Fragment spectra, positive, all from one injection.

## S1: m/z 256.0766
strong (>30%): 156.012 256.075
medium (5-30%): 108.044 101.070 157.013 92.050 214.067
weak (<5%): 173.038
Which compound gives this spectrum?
Ion C10H14N3O3S+, likely [M+H]+ of C10H13N3O3S; structure open. (p = 0.83). Elutes at 0.7 min.
Peak assignments: 92.050: C6H6N+ (C4H8N2O3S lost) | 101.070: C4H9N2O+ (C6H5NO2S lost) | 108.044: C6H6NO+ (C4H8N2O2S lost) | 156.012: C6H6NO2S+ (C4H8N2O lost) | 256.075: C10H14N3O3S+ precursor
Possible structures for C10H13N3O3S [M+H]+ (probability): 4-amino-N-(5-oxopyrrolidin-3-yl)benzenesulfonamide, Nc1ccc(S(=O)(=O)NC2CNC(=O)C2)cc1 10% | N'-(4-aminophenyl)sulfonyl-3-oxobutanimidamide, CC(=O)CC(N)=NS(=O)(=O)c1ccc(N)cc1 8% | 4-amino-N-(5-methyl-2H-1,3-oxazol-3-yl)benzenesulfonamide, CC1=CN(NS(=O)(=O)c2ccc(N)cc2)CO1 4% | none of these 78%

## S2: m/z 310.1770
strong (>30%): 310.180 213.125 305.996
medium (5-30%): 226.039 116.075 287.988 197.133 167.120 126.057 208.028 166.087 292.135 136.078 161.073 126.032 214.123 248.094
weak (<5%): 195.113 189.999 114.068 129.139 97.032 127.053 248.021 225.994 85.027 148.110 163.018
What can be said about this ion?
Ion C15H24N3O4+, likely [M+H]+ of C15H23N3O4; structure open. This scan alone may not settle the call. (p = 0.75). Elutes at 0.6 min.
Peak assignments: 126.057: C6H8NO2+ (C9H16N2O2 lost) | 127.053: C10H7+ (C5H17N3O4 lost) | 129.139: C7H17N2+ (C8H7NO4 lost) | 161.073: C9H9N2O+ (C6H15NO3 lost) | 166.087: C9H12NO2+ (C6H12N2O2 lost) | 167.120: C9H15N2O+ (C6H9NO3 lost) | 195.113: C10H15N2O2+ (C5H9NO2 lost) | 213.125: C10H17N2O3+ (C5H7NO lost) | 214.123: C14H16NO+ (CH8N2O3 lost) | 310.180: C15H24N3O4+ precursor
Possible structures for C15H23N3O4 [M+H]+ (probability): Pro-Pro-Pro, O=C(O)C1CCCN1C(=O)C1CCCN1C(=O)C1CCCN1 16% | none of these 84%

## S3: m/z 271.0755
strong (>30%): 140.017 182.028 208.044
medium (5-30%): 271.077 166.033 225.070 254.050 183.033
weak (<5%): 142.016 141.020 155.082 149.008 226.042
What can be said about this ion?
[M+H]+ of C11H14N2O4S, probably 3-(Cystein-S-yl)paracetamol, CC(=O)Nc1ccc(O)c(SCC(N)C(=O)O)c1. (p = 0.75). Elutes at 0.5 min.
Peak assignments: 140.017: C6H6NOS+ (C5H9NO3 lost) | 142.016: C2H8NO4S+ (C9H7N lost) | 166.033: C8H8NOS+ (C3H7NO3 lost) | 182.028: C8H8NO2S+ from *Sc1cc(NC(C)=O)ccc1O | 208.044: C10H10NO2S+ (CH5NO2 lost) | 225.070: C10H13N2O2S+ (CH2O2 lost) | 254.050: C11H12NO4S+ (NH3 lost) | 271.077: C11H15N2O4S+ precursor
Possible structures for C11H14N2O4S [M+H]+ (probability): 3-(Cystein-S-yl)paracetamol, CC(=O)Nc1ccc(O)c(SCC(N)C(=O)O)c1 75% | none of these 25%

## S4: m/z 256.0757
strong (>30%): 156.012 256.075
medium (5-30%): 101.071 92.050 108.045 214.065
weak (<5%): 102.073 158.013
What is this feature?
Ion C10H14N3O3S+, likely [M+H]+ of C10H13N3O3S; structure open. (p = 0.84). Elutes at 0.7 min.
Peak assignments: 92.050: C6H6N+ (C4H8N2O3S lost) | 101.071: C4H9N2O+ (C6H5NO2S lost) | 108.045: C6H6NO+ (C4H8N2O2S lost) | 156.012: C6H6NO2S+ (C4H8N2O lost) | 214.065: C8H12N3O2S+ (C2H2O lost) | 256.075: C10H14N3O3S+ precursor
Possible structures for C10H13N3O3S [M+H]+ (probability): 4-amino-N-(5-oxopyrrolidin-3-yl)benzenesulfonamide, Nc1ccc(S(=O)(=O)NC2CNC(=O)C2)cc1 10% | N'-(4-aminophenyl)sulfonyl-3-oxobutanimidamide, CC(=O)CC(N)=NS(=O)(=O)c1ccc(N)cc1 8% | 4-amino-N-(5-methyl-2H-1,3-oxazol-3-yl)benzenesulfonamide, CC1=CN(NS(=O)(=O)c2ccc(N)cc2)CO1 4% | none of these 78%

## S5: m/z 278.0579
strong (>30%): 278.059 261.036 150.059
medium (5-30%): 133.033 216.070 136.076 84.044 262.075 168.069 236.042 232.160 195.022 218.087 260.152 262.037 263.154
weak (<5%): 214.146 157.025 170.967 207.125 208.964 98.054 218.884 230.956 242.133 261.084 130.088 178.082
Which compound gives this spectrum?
Tentative composition C10H13N3NaO3S+. This ion alone may not settle the call. Elutes at 0.7 min.

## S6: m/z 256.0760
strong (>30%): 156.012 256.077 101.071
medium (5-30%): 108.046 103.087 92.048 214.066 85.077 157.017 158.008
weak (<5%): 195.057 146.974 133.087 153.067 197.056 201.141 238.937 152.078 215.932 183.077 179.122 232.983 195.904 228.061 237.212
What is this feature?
Ion C10H14N3O3S+, likely [M+H]+ of C10H13N3O3S; structure open. (p = 0.81). Elutes at 0.6 min.
Peak assignments: 85.077: C4H9N2+ (C6H5NO3S lost) | 92.048: C6H6N+ (C4H8N2O3S lost) | 101.071: C4H9N2O+ (C6H5NO2S lost) | 103.087: C4H11N2O+ (C6H3NO2S lost) | 108.046: C6H6NO+ (C4H8N2O2S lost) | 153.067: C7H9N2O2+ (C3H5NOS lost) | 156.012: C6H6NO2S+ (C4H8N2O lost) | 214.066: C8H12N3O2S+ (C2H2O lost) | 256.077: C10H14N3O3S+ precursor
Possible structures for C10H13N3O3S [M+H]+ (probability): 4-amino-N-(5-oxopyrrolidin-3-yl)benzenesulfonamide, Nc1ccc(S(=O)(=O)NC2CNC(=O)C2)cc1 10% | N'-(4-aminophenyl)sulfonyl-3-oxobutanimidamide, CC(=O)CC(N)=NS(=O)(=O)c1ccc(N)cc1 8% | 4-amino-N-(5-methyl-2H-1,3-oxazol-3-yl)benzenesulfonamide, CC1=CN(NS(=O)(=O)c2ccc(N)cc2)CO1 4% | none of these 78%

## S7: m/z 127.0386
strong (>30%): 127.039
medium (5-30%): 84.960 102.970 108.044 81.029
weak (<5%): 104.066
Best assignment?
Tentative composition C6H7O3+. This scan alone may not settle the call. Elutes at 0.6 min.

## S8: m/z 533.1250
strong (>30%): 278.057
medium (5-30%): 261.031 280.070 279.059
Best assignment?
Ranked ion formulas (unconfirmed): C24H25N2O10S+ 0.10. Elutes at 0.7 min.

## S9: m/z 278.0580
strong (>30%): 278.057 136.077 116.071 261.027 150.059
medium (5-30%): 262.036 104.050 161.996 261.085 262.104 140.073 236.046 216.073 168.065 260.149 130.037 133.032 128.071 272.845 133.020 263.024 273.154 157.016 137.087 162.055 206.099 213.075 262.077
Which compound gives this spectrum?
Ion C10H13N3NaO3S+, likely [M+Na]+ of C10H13N3O3S; structure open. This ion alone may not settle the call. (p = 0.80). Elutes at 0.7 min.
Peak assignments: 104.050: C7H6N+ (C3H7N2NaO3S lost) | 116.071: C5H10NO2+ (C5H3N2NaOS lost) | 128.071: C6H10NO2+ (C4H3N2NaOS lost) | 130.037: C5H5N3Na+ (C5H8O3S lost) | 133.032: C5H9O2S+ (C5H4N3NaO lost) | 136.077: C8H10NO+ (C2H3N2NaO2S lost) | 216.073: C9H11N3NaO2+ (CH2OS lost) | 236.046: C8H11N3NaO2S+ (C2H2O lost) | 278.057: C10H13N3NaO3S+ precursor

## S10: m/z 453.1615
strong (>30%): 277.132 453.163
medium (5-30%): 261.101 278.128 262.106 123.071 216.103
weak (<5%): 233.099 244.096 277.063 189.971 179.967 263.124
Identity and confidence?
Ion C19H25N4O9+, likely [M+H]+ of C19H24N4O9; structure open. (p = 0.86). Elutes at 0.9 min.
Peak assignments: 216.103: C13H14NO2+ | 233.099: C17H13O+ | 277.132: C13H17N4O3+ (C6H8O6 lost) | 278.128: C17H16N3O+ (C2H9NO8 lost) | 453.163: C19H25N4O9+ precursor

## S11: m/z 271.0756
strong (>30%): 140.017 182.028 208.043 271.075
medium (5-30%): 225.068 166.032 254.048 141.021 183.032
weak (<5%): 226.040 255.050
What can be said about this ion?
[M+H]+ of C11H14N2O4S, probably 3-(Cystein-S-yl)paracetamol, CC(=O)Nc1ccc(O)c(SCC(N)C(=O)O)c1. (p = 0.76). Elutes at 0.6 min.
Peak assignments: 140.017: C6H6NOS+ (C5H9NO3 lost) | 166.032: C8H8NOS+ (C3H7NO3 lost) | 182.028: C8H8NO2S+ from *Sc1cc(NC(C)=O)ccc1O | 208.043: C10H10NO2S+ (CH5NO2 lost) | 225.068: C10H13N2O2S+ (CH2O2 lost) | 254.048: C11H12NO4S+ (NH3 lost) | 271.075: C11H15N2O4S+ precursor
Possible structures for C11H14N2O4S [M+H]+ (probability): 3-(Cystein-S-yl)paracetamol, CC(=O)Nc1ccc(O)c(SCC(N)C(=O)O)c1 76% | none of these 24%

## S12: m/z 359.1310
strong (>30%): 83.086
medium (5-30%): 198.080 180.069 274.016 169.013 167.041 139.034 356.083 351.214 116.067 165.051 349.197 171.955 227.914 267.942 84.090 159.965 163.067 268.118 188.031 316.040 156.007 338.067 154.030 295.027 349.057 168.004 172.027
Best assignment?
[2M+H]+ of C6H13NO3S; best candidate, uncertain: Cyclamate, O=S(=O)(O)NC1CCCCC1. This ion alone may not settle the call. (p = 0.54). Elutes at 0.9 min.
Peak assignments: 83.086: C6H11+ | 180.069: C6H14NO3S+ (C6H13NO3S lost) | 198.080: C6H16NO4S+ (C6H11NO2S lost)

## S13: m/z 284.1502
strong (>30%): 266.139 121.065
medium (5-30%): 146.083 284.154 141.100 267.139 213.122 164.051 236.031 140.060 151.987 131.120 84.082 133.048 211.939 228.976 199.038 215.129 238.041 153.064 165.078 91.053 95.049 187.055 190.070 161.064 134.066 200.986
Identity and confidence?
Ion C14H22NO5+, likely [M+H]+ of C14H21NO5; structure open. This scan alone may not settle the call. (p = 0.88). Elutes at 0.6 min.
Peak assignments: 84.082: C5H10N+ | 91.053: C7H7+ (C7H15NO5 lost) | 95.049: C6H7O+ (C8H15NO4 lost) | 121.065: C8H9O+ (C6H13NO4 lost) | 146.083: C6H12NO3+ (C8H10O2 lost) | 165.078: C6H13O5+ (C8H9N lost) | 190.070: C7H12NO5+ (C7H10 lost) | 215.129: C11H19O4+ (C3H3NO lost) | 266.139: C14H20NO4+ (H2O lost)
Possible structures for C14H21NO5 [M+H]+ (probability): 3,4,5,6-tetrahydroxy-2-(2-phenylethylamino)hexanal, O=CC(NCCc1ccccc1)C(O)C(O)C(O)CO 12% | OCC1OC(O)(CNCCc2ccccc2)C(O)C1O (in silico) 4% | OC1COC(O)(CNCCc2ccccc2)C(O)C1O (in silico) 4% | OCC1(O)OC(CNCCc2ccccc2)C(O)C1O 3% | none of these 77%

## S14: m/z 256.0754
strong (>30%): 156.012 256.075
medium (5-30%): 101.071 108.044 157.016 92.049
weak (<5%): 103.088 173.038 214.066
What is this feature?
Ion C10H14N3O3S+, likely [M+H]+ of C10H13N3O3S; structure open. (p = 0.85). Elutes at 0.7 min.
Peak assignments: 92.049: C6H6N+ (C4H8N2O3S lost) | 101.071: C4H9N2O+ (C6H5NO2S lost) | 103.088: C4H11N2O+ (C6H3NO2S lost) | 108.044: C6H6NO+ (C4H8N2O2S lost) | 156.012: C6H6NO2S+ (C4H8N2O lost) | 173.038: C6H9N2O2S+ (C4H5NO lost) | 256.075: C10H14N3O3S+ precursor
Possible structures for C10H13N3O3S [M+H]+ (probability): 4-amino-N-(5-oxopyrrolidin-3-yl)benzenesulfonamide, Nc1ccc(S(=O)(=O)NC2CNC(=O)C2)cc1 10% | N'-(4-aminophenyl)sulfonyl-3-oxobutanimidamide, CC(=O)CC(N)=NS(=O)(=O)c1ccc(N)cc1 8% | 4-amino-N-(5-methyl-2H-1,3-oxazol-3-yl)benzenesulfonamide, CC1=CN(NS(=O)(=O)c2ccc(N)cc2)CO1 4% | none of these 78%

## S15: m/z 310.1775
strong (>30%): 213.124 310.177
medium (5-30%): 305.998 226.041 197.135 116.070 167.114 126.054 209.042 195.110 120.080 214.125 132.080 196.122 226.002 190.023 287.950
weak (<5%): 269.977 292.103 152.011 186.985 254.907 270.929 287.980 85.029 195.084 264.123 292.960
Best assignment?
Tentative composition C15H24N3O4+. (p = 0.57). Elutes at 0.6 min.
Peak assignments: 85.029: C4H5O2+ | 116.070: C5H10NO2+ (C10H14N2O2 lost) | 120.080: C8H10N+ (C7H14N2O4 lost) | 126.054: C6H8NO2+ (C9H16N2O2 lost) | 132.080: C9H10N+ (C6H14N2O4 lost) | 213.124: C10H17N2O3+ (C5H7NO lost) | 264.123: C14H18NO4+ (CH6N2 lost) | 310.177: C15H24N3O4+ precursor
Possible structures for C15H23N3O4 [M+H]+ (probability): Pro-Pro-Pro, O=C(O)C1CCCN1C(=O)C1CCCN1C(=O)C1CCCN1 40% | none of these 60%

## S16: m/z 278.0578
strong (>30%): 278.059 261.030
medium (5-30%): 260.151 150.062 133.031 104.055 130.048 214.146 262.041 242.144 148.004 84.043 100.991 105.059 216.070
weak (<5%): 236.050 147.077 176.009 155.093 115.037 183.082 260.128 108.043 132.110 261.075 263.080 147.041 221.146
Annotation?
Ion C10H13N3NaO3S+, likely [M+Na]+ of C10H13N3O3S; structure open. This ion alone may not settle the call. (p = 0.80). Elutes at 0.7 min.
Peak assignments: 84.043: C2H7NNaO+ (C8H6N2O2S lost) | 104.055: C4H10NS+ (C6H3N2NaO3 lost) | 115.037: C3H8NaO3+ (C7H5N3S lost) | 130.048: C3H9NNaO3+ (C7H4N2S lost) | 236.050: C10H10N3O2S+ (H3NaO lost) | 261.030: C10H10N2NaO3S+ (NH3 lost) | 278.059: C10H13N3NaO3S+ precursor

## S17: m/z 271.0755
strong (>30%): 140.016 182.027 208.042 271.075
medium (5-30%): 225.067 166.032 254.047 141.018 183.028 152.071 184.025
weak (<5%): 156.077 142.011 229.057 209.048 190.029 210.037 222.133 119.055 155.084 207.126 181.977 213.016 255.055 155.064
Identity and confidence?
[M+H]+ of C11H14N2O4S, probably 3-(Cystein-S-yl)paracetamol, CC(=O)Nc1ccc(O)c(SCC(N)C(=O)O)c1. Likely class: Carboxylic acids and derivatives. (p = 0.74). Elutes at 0.6 min.
Peak assignments: 140.016: C6H6NOS+ (C5H9NO3 lost) | 152.071: C8H10NO2+ from *c1cc(NC(C)=O)ccc1O | 166.032: C8H8NOS+ (C3H7NO3 lost) | 182.027: C8H8NO2S+ from *Sc1cc(NC(C)=O)ccc1O | 208.042: C10H10NO2S+ (CH5NO2 lost) | 254.047: C11H12NO4S+ (NH3 lost) | 271.075: C11H15N2O4S+ precursor
Possible structures for C11H14N2O4S [M+H]+ (probability): 3-(Cystein-S-yl)paracetamol, CC(=O)Nc1ccc(O)c(SCC(N)C(=O)O)c1 74% | none of these 26%

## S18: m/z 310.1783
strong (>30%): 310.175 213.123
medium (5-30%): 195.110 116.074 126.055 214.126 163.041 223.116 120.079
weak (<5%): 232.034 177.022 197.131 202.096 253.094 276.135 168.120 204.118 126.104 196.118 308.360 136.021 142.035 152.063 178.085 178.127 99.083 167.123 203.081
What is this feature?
Tentative composition C15H24N3O4+. (p = 0.59). Elutes at 0.7 min.
Peak assignments: 126.055: C6H8NO2+ (C9H16N2O2 lost) | 126.104: C6H12N3+ (C9H12O4 lost) | 163.041: C9H7O3+ (C6H17N3O lost) | 178.085: C10H12NO2+ (C5H12N2O2 lost) | 197.131: C10H17N2O2+ (C5H7NO2 lost) | 213.123: C10H17N2O3+ (C5H7NO lost) | 276.135: C14H18N3O3+ (CH6O lost) | 310.175: C15H24N3O4+ precursor
Possible structures for C15H23N3O4 [M+H]+ (probability): Pro-Pro-Pro, O=C(O)C1CCCN1C(=O)C1CCCN1C(=O)C1CCCN1 44% | none of these 56%

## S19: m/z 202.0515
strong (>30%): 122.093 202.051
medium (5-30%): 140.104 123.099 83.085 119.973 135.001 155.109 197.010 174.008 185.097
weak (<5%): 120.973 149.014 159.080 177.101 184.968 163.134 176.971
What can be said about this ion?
[M+Na]+ of C6H13NO3S, probably Cyclamate, O=S(=O)(O)NC1CCCCC1. Likely class: Organic sulfuric acids and derivatives. This scan alone may not settle the call. (p = 0.73). Elutes at 0.9 min.
Peak assignments: 83.085: C6H11+ from *C1CCCCC1 | 122.093: C6H13NNa+ (SO3 lost) | 202.051: C6H13NNaO3S+ precursor
Possible structures for C6H13NO3S [M+Na]+ (probability): Cyclamate, O=S(=O)(O)NC1CCCCC1 73% | none of these 27%

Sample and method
Organism or sample type: Homo sapiens
Instrument: impact
Material: feces
Method: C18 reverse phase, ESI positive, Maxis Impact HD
Extract: ethanol-water (9:1)
Clinical group: healthy
Time: day 24
Title: Malawi Legume Study
